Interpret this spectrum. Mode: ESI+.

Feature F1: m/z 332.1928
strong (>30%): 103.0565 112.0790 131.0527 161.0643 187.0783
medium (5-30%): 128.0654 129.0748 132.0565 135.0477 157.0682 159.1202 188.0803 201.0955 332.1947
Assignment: Unknown. Elutes at 437 s.

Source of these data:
Organisms in the study include: Homo sapiens, Rattus norvegicus
Acquired on: maXis
Preparation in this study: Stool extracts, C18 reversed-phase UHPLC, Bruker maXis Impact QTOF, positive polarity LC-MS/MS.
Material: stool
Method: C18 RP-UHPLC, positive mode, Bruker maXis Impact
Study: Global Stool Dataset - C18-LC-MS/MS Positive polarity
